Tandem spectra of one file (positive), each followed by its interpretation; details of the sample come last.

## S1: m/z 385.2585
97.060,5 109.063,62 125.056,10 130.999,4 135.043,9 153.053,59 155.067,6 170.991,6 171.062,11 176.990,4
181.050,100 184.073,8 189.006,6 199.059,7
Best ion formula, uncertain: C21H37O6+. A better scan would help confirm this. RT 465 s.
Assigned peaks: 199.059: C9H11O5+ (loss of C12H26O) | 171.062: C8H11O4+ | 155.067: C8H11O3+ | 153.053: C8H9O3+ | 135.043: C8H7O2+ | 109.063: C7H9O+

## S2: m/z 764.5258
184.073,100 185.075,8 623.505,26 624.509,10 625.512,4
Best ion formula, uncertain: C43H75NO8P+. Likely class: Glycerophospholipids. A better scan would help confirm this. RT 531 s.

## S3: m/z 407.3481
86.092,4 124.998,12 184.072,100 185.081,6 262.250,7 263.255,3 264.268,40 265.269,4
Tentative formulas, best first: C21H47N2O5+ (score 0.09, explains 80%). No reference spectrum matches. RT 566 s.

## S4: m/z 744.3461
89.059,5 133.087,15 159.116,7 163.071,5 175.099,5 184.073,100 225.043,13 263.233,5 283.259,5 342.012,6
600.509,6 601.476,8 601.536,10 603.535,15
Fragments with one fitting formula: 89.059 C4H9O2+. No formula scored well. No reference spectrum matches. RT 609 s.

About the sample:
Species: Homo sapiens
Mass spectrometer: maXis
Material: plasma
Project: S aureus infection biomarkers
